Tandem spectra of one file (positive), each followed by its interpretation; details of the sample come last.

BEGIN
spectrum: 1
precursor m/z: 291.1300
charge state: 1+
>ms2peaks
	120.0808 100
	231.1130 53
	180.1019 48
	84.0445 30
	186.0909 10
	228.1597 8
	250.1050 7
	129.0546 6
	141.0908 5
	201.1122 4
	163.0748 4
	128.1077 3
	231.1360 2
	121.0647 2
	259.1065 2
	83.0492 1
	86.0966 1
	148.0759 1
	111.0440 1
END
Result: Small ions: 120.0808 C8H10N+, 84.0445 C4H6NO+. Possible markers: 120.0808 (phenylalanine immonium), 84.0445 (glutamate or glutamine fragment). No confident formula. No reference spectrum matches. tR 7.9 min.

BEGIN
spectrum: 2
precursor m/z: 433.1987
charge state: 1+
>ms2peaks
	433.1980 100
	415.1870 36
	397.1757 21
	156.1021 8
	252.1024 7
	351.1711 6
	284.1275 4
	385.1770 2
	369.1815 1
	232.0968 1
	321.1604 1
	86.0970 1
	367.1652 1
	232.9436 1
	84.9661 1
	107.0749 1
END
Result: Neutral losses: H2O to 415.1870. Small ions: 156.1021 C8H14NO2+. Candidate ion formulas, none certain: C22H29N2O7+ 0.46. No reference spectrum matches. tR 7.3 min.

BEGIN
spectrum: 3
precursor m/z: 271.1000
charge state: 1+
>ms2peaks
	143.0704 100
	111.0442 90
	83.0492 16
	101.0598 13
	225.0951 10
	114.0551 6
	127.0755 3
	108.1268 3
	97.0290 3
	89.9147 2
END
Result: Best ion formula, uncertain: C12H16NO6+. What was isolated is the M+1 isotope of that ion. (p = 0.73). tR 7.4 min.

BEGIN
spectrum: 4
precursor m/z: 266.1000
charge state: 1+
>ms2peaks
	266.1002 100 = C11H17NNaO5+ (precursor)
	144.0806 46 = C10H10N+
	182.0811 14 = C9H12NO3+ loss of C2H5NaO2
	136.0762 10 = C8H10NO+
	206.1173 9
	202.0138 7
	104.9646 6
	119.1479 6
	200.1266 6
	105.0331 6 = C7H5O+
END
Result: Best ion formula, uncertain: C11H17NNaO5+. This ion alone may not settle the call. (p = 0.55). tR 7.7 min.

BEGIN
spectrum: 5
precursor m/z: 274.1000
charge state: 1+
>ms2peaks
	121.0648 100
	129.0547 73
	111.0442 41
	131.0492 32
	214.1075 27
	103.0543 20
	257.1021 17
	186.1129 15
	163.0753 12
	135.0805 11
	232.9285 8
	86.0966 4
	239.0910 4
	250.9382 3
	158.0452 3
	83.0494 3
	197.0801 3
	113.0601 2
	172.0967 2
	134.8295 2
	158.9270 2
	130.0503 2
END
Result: Small ions: 121.0648 C8H9O+, 103.0543 C8H7+. No confident formula. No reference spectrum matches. tR 7.1 min.

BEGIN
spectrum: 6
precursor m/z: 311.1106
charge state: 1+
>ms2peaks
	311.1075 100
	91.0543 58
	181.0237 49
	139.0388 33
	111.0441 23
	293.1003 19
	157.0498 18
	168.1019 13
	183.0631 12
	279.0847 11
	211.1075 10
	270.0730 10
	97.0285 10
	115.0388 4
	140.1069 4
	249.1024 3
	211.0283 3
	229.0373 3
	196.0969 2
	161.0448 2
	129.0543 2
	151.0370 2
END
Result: Neutral losses: H2O to 293.1003, CH4O to 279.0847. Small ions: 115.0388 C5H7O3+, 97.0285 C5H5O2+, 91.0543 C7H7+. Possible markers: 91.0543 (benzyl or tropylium). No confident formula. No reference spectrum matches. tR 7.1 min.

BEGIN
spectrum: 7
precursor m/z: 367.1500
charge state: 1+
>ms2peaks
	224.0920 100 = C11H14NO4+
	168.0294 17 = C7H6NO4+
	156.0290 12 = C6H6NO4+
	178.0868 7 = C10H12NO2+
	108.0809 3
	188.0704 1
	191.0515 1
	160.0757 1
	252.0861 1
	116.0707 1
END
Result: Likely formula C17H22N2O7 ([M+H]+, ion C17H23N2O7+). Likely class: Carboxylic acids and derivatives. (p = 0.74). tR 7.7 min.

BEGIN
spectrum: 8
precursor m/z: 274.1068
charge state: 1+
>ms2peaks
	121.0648 100 = C8H9O+
	129.0547 90 = C6H9O3+
	274.1069 85 = C15H16NO4+ (precursor)
	111.0441 59 = C6H7O2+
	131.0492 30 = C9H7O+
	257.1024 26
	103.0542 20 = C8H7+
	163.0757 10 = C10H11O2+
	214.1070 8
	135.0805 7 = C9H11O+
	83.0494 7 = C5H7O+
	239.0918 7
	86.0966 6
	186.1125 5
	232.9283 4
	113.0595 4
	196.0965 3
	133.1053 2
	197.0806 2
	214.0878 2
	112.0393 1
	91.0541 1
END
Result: Best ion formula, uncertain: C15H16NO4+. (p = 0.80). tR 7.1 min.

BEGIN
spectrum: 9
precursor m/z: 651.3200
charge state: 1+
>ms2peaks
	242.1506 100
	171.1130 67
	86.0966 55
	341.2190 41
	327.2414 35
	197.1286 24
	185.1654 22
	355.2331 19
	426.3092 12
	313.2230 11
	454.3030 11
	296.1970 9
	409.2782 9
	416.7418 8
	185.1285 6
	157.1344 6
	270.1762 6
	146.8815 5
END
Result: Small ions: 171.1130 C8H15N2O2+, 157.1344 C8H17N2O+, 86.0966 C5H12N+. Possible markers: 86.0966 (leucine or isoleucine immonium). No confident formula. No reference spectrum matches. tR 7.3 min.

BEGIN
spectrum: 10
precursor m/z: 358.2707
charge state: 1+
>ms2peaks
	86.0966 100 = C5H12N+
	199.1805 54 = C11H23N2O+
	227.1756 23 = C12H23N2O2+
	245.1867 11 = C12H25N2O3+
	132.1019 2
	197.1285 2
	358.2657 1
	277.9726 1
	241.1180 1
	344.0538 1
	85.9568 1
	277.0576 1
END
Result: Likely formula C18H35N3O4 ([M+H]+, ion C18H36N3O4+). (p = 0.99). tR 7.6 min.
Chance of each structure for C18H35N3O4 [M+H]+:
Leu-leu-leu, CC(C)CC(N)C(=O)NC(CC(C)C)C(=O)NC(CC(C)C)C(=O)O: 0.15
Ile-Ile-Ile, CCC(C)C(N)C(=O)NC(C(=O)NC(C(=O)O)C(C)CC)C(C)CC: 0.04
not listed: 0.81

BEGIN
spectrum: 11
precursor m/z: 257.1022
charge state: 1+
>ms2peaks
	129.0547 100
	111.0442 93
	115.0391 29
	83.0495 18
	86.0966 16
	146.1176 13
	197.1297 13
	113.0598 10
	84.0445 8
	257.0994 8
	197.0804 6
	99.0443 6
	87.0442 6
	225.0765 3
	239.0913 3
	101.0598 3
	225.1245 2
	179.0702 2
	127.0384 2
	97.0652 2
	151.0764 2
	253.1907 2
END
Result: The ion at 129.0547 would be the monomer if this is a proton-bound dimer. Neutral losses: C6H10O4 to 111.0442. Small ions: 129.0547 C6H9O3+, 115.0391 C5H7O3+, 113.0598 C6H9O2+, 111.0442 C6H7O2+, 99.0443 C5H7O2+, 87.0442 C4H7O2+, 86.0966 C5H12N+, 84.0445 C4H6NO+, 83.0495 C5H7O+. Possible markers: 86.0966 (leucine or isoleucine immonium). No confident formula. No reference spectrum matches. tR 7.3 min.

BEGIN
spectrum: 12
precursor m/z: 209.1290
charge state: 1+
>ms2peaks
	149.1074 100 = C9H13N2+ loss of C2H4O2
	177.1023 76 = C10H13N2O+ loss of CH4O
	84.9599 54
	209.1285 48 = C11H17N2O2+ (precursor)
	143.9967 15
	145.0006 10
	102.9702 10
	85.9632 8
	125.9863 6
	123.0916 5 = C7H11N2+ loss of C4H6O2
	126.9895 4
	120.9806 3
	162.0075 1
	163.0102 1
END
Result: Best ion formula, uncertain: C11H17N2O2+. (p = 0.82). tR 8.0 min.

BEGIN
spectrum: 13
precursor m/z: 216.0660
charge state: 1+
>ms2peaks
	216.0658 100 = C12H10NO3+ (precursor)
	170.1177 16
	171.0439 9 = C11H7O2+ loss of CH3NO
	188.0705 7 = C11H10NO2+ loss of CO
	148.0393 6 = C8H6NO2+ loss of C4H4O
	156.1020 3
	128.1067 2
	143.0492 2 = C10H7O+ loss of C2H3NO2
	174.1122 1
	198.0541 1 = C12H8NO2+ loss of H2O
	92.9498 1
	101.0478 1
	157.8757 1
	142.0648 1 = C10H8N+ loss of C2H2O3
	114.0555 1
	160.0754 1 = C10H10NO+ loss of C2O2
	110.8448 1
END
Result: Best ion formula, uncertain: C12H10NO3+. (p = 0.81). tR 7.9 min.

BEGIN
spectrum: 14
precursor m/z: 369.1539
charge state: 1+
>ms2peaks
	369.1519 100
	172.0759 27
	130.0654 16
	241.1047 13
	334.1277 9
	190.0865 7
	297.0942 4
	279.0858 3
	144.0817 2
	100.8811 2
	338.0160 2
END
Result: Best ion formula, uncertain: C16H26NaO8+. A better scan would help confirm this. tR 7.9 min.

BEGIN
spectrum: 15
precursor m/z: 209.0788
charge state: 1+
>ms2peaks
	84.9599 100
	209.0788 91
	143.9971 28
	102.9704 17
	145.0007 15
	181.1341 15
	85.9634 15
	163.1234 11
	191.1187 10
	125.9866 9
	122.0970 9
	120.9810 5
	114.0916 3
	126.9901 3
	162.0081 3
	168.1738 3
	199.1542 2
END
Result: No confident formula. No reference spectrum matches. tR 7.2 min.

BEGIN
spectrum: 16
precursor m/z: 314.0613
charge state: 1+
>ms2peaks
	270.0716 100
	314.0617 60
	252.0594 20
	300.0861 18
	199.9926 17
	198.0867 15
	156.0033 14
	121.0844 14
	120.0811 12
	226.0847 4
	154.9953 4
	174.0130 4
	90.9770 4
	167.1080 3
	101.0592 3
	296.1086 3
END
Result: Neutral losses: CO2 to 270.0716. Candidate ion formulas, none certain: C13H17NO4PS+ 0.29; C11H12N3O8+ 0.25. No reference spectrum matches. tR 7.2 min.

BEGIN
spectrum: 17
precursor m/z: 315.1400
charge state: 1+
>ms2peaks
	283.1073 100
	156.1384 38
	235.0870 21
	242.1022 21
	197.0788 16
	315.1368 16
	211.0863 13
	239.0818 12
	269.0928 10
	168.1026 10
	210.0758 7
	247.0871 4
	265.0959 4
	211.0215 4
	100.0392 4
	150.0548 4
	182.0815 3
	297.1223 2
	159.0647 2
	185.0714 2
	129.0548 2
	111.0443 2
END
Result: No confident formula. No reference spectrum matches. tR 7.1 min.

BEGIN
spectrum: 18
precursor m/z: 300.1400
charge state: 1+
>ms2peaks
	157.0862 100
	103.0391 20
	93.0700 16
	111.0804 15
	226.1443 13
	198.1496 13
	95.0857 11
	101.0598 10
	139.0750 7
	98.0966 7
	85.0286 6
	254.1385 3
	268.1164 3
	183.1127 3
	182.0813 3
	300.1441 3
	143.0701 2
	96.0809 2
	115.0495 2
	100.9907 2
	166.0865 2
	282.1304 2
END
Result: Small ions: 157.0862 C8H13O3+, 103.0391 C4H7O3+, 101.0598 C5H9O2+, 98.0966 C6H12N+, 95.0857 C7H11+, 93.0700 C7H9+, 85.0286 C4H5O2+. No confident formula. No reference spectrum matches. tR 7.5 min.

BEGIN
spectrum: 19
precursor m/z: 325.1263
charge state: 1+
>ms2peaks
	325.1257 100 = C14H22NaO7+ (precursor)
	253.0684 18 = C10H14NaO6+ loss of C4H8O
	211.0870 14
	284.0823 2
	192.0360 2
	279.1332 2
	209.0802 2 = C11H13O4+
	108.0733 2
END
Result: Best ion formula, uncertain: C14H22NaO7+. This ion alone may not settle the call. (p = 0.66). tR 7.5 min.

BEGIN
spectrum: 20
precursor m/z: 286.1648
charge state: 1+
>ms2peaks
	214.1076 100 = C10H16NO4+ loss of C4H8O
	130.0500 72 = C5H8NO3+
	85.0650 45 = C5H9O+
	168.1021 13 = C9H14NO2+
	222.0921 12
	268.0948 11
	84.0447 9 = C4H6NO+
	286.1647 5 = C14H24NO5+ (precursor)
	121.0649 3
	140.1075 3
	210.0920 3
	268.1156 2
	131.0493 2
	250.0858 2
	194.0969 1
	124.0752 1
END
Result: [M+H]+ of C14H23NO5; best candidate, uncertain: CC(C)(C)OC(=O)C1CCC(=O)N1C(=O)OC(C)(C)C. (p = 0.60). tR 7.5 min.
Chance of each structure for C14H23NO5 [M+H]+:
CC(C)(C)OC(=O)C1CCC(=O)N1C(=O)OC(C)(C)C: 0.60
not listed: 0.40

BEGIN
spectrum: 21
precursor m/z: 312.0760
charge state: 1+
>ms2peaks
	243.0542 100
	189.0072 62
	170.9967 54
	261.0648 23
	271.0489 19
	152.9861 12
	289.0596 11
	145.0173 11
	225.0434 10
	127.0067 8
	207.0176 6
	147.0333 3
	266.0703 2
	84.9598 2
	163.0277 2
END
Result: Candidate ion formulas, none certain: C10H20NO6P2+ 0.16. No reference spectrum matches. tR 7.2 min.

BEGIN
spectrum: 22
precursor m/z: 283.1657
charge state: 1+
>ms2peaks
	211.1079 100 = C10H15N2O3+ loss of C4H8O
	283.1659 19 = C14H23N2O4+ (precursor)
	183.1130 13 = C9H15N2O2+
	86.0602 12 = C4H8NO+
END
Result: Likely formula C14H22N2O4 ([M+H]+, ion C14H23N2O4+). (p = 0.86). tR 7.3 min.
Chance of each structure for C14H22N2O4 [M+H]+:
C=CCCOCCN1C(=O)NC(=O)C(CC)(CC)C1=O: 0.15
CCC1(CC)C(=O)NC(=O)N(CCOCC2CC2)C1=O: 0.06
not listed: 0.79

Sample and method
Organism or sample type: Serratia plymuthica
Mass spectrometer: Q-Exactive
Preparation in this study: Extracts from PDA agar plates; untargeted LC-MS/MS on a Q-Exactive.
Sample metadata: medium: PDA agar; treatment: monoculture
Study: Fusarium - Serratia Interaction
Repository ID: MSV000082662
